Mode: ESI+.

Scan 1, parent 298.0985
136.0634 100
84.0823 16 C5H10N+
119.0362 12 C5H3N4+
75.0284 6
120.0828 6
129.1048 5
84.0461 4 C4H6NO+
137.0592 4 C8H9O2+
[M+H]+ of C11H15N5O3S; probably 5'-methylthioadenosine, CSCC1OC(n2cnc3c(N)ncnc32)C(O)C1O or a near isomer. Class: 5'-deoxyribonucleosides. Confidence 0.73. Retention time: 136 s.
Chance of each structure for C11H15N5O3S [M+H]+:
- 5'-methylthioadenosine, CSCC1OC(n2cnc3c(N)ncnc32)C(O)C1O: 37%
- something else: 63%

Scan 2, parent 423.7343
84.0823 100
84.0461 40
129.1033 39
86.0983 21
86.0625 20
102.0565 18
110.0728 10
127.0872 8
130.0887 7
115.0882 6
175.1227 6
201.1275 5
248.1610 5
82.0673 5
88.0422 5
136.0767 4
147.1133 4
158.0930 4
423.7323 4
Low-mass fragments fit 115.0882 C5H11N2O+, 102.0565 C4H8NO2+, 86.0983 C5H12N+, 84.0823 C5H10N+, 84.0461 C4H6NO+. Retention time: 135 s.

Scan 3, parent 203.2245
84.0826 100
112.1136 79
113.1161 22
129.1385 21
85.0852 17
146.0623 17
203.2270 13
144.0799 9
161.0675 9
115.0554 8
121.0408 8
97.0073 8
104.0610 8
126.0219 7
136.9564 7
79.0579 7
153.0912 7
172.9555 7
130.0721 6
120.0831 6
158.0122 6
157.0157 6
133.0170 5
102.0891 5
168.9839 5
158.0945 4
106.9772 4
Composition C10H27N4+; not identified further. This scan alone may not settle the call. Much of the strong signal is not assigned to this ion. Retention time: 134 s.

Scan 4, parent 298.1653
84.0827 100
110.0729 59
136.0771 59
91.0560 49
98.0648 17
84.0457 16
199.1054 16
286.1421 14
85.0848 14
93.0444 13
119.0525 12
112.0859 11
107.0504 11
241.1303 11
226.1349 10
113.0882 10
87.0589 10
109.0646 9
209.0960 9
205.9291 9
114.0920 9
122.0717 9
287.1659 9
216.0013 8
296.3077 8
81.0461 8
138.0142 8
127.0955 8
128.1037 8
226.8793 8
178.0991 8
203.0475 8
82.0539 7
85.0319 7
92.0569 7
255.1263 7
Ranked ion formulas (unconfirmed): C16H20N5O+ 0.13. Low-mass fragments fit 84.0827 C5H10N+, 84.0457 C4H6NO+, 81.0461 C4H5N2+. Retention time: 130 s.

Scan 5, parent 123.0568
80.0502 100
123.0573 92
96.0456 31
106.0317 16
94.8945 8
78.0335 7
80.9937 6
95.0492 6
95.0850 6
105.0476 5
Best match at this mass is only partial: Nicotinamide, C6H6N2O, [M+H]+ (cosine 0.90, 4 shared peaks). Precursor loses HCN to 96.0456, HNCO to 80.0502. Low-mass fragments fit 80.0502 C5H6N+. Retention time: 118 s.

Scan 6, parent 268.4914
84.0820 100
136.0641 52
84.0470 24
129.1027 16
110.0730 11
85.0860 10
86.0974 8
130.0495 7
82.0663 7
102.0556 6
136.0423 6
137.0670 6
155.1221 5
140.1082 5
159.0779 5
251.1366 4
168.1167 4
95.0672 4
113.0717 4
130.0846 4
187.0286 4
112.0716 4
Not annotated. Retention time: 132 s.

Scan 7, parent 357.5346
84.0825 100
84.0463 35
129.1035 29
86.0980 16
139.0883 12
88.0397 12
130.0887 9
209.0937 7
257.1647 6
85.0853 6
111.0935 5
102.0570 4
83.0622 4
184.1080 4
Low-mass fragments fit 139.0883 C7H11N2O+, 88.0397 C3H6NO2+, 86.0980 C5H12N+, 84.0825 C5H10N+, 84.0463 C4H6NO+. Retention time: 135 s.

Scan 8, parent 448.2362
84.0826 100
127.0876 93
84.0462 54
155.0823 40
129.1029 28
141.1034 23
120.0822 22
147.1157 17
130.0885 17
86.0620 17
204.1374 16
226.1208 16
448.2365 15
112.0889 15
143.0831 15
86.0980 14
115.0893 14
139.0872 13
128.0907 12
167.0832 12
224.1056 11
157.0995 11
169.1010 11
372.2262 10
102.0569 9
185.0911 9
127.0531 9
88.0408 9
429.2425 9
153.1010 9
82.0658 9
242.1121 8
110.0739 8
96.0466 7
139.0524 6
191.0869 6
Low-mass fragments fit 102.0569 C4H8NO2+, 88.0408 C3H6NO2+, 86.0980 C5H12N+, 86.0620 C4H8NO+, 84.0826 C5H10N+, 84.0462 C4H6NO+, 82.0658 C5H8N+. Retention time: 134 s.

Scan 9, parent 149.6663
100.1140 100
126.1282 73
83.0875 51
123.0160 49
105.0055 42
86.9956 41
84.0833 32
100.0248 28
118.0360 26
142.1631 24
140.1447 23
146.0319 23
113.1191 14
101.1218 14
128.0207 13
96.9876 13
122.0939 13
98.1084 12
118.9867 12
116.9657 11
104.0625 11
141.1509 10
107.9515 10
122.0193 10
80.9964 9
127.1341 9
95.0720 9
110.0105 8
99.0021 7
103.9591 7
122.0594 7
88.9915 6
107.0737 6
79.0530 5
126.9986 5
No confident match or formula. Retention time: 133 s.

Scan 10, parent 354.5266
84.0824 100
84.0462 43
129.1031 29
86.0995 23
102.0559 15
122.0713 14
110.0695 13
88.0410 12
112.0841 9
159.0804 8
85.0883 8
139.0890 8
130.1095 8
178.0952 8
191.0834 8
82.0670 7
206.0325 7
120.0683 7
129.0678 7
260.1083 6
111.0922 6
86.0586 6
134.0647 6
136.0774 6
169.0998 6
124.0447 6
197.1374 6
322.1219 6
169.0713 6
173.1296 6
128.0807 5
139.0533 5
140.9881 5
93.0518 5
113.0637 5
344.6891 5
Low-mass fragments fit 102.0559 C4H8NO2+, 88.0410 C3H6NO2+, 86.0586 C4H8NO+, 84.0824 C5H10N+, 84.0462 C4H6NO+, 82.0670 C5H8N+. Retention time: 133 s.

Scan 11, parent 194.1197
84.0817 100 C5H10N+
84.9604 45
107.0503 41 C7H7O+ loss of C4H9NO
135.0442 24 C8H7O2+ loss of C3H9N
174.0052 18
85.0688 16
86.0996 16
191.0094 16
114.0922 15 C6H12NO+ loss of C5H4O
129.1042 15
78.0479 14
111.0452 14 C6H7O2+ loss of C5H9N
123.9726 13
77.0407 13
91.0555 13 C7H7+
119.9628 12
80.0616 11
172.9848 11
147.0191 11
114.9766 10
171.0177 9
170.9683 9
186.9343 9
162.9670 8
74.9554 8
165.9691 8
96.0521 7
149.1571 6
Likely formula C11H15NO2 ([M+H]+, ion C11H16NO2+). This scan alone may not settle the call. Confidence 0.73. Retention time: 128 s.

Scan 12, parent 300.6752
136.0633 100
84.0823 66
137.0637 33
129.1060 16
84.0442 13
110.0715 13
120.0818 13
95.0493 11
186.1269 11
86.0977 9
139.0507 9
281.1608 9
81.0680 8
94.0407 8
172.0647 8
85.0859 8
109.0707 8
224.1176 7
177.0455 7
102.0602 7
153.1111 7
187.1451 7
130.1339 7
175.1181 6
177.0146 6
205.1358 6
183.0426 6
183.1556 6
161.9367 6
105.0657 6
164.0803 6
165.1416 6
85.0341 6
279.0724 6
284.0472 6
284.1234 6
Low-mass fragments fit 86.0977 C5H12N+, 84.0823 C5H10N+. Retention time: 135 s.

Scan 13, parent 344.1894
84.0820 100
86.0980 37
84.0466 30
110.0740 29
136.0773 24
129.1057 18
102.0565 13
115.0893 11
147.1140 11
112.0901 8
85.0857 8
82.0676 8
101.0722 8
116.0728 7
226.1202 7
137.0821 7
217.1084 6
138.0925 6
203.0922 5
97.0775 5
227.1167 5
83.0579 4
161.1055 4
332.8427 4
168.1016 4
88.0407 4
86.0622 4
Low-mass fragments fit 102.0565 C4H8NO2+, 101.0722 C4H9N2O+, 86.0980 C5H12N+, 84.0820 C5H10N+. Retention time: 133 s.

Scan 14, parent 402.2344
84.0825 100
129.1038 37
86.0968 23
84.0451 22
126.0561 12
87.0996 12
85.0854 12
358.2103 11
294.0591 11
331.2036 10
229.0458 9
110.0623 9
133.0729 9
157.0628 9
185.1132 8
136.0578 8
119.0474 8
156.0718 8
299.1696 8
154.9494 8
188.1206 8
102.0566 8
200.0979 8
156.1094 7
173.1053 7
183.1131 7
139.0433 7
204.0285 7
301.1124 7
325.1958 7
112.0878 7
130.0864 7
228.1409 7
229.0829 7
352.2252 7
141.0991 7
Low-mass fragments fit 102.0566 C4H8NO2+, 86.0968 C5H12N+, 84.0825 C5H10N+, 84.0451 C4H6NO+. Retention time: 132 s.

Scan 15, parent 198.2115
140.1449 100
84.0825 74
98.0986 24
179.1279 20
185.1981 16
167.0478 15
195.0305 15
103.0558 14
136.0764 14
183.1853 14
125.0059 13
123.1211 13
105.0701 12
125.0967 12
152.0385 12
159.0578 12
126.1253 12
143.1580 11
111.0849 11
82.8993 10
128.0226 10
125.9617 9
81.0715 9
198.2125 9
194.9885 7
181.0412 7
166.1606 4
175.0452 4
Low-mass fragments fit 140.1449 C9H18N+. Retention time: 136 s.

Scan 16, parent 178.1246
91.0554 100 C7H7+ loss of C4H9NO
119.0506 52 C8H7O+ loss of C3H9N
178.1259 22
90.0695 6
92.0581 6
120.0542 5
84.0812 4 C5H10N+ loss of C6H6O
124.0184 4
Composition C11H16NO+; not identified further. This scan alone may not settle the call. Confidence 0.97. Retention time: 133 s.
Chance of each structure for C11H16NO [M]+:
- (2-formylphenyl)methyl-trimethylazanium, C[N+](C)(C)Cc1ccccc1C=O: 34%
- (4-formylphenyl)methyl-trimethylazanium, C[N+](C)(C)Cc1ccc(C=O)cc1: 22%
- trimethyl-(2-oxo-1-phenylethyl)azanium, C[N+](C)(C)C(C=O)c1ccccc1: 5%
- trimethyl(phenacyl)azanium, C[N+](C)(C)CC(=O)c1ccccc1: 4%
- something else: 35%

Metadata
Organism or sample type: Mus musculus
Instrument: maXis
Preparation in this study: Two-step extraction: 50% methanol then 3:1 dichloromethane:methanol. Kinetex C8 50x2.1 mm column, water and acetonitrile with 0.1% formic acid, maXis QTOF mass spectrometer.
Material: heart tissue
Health: uninfected control
Dataset: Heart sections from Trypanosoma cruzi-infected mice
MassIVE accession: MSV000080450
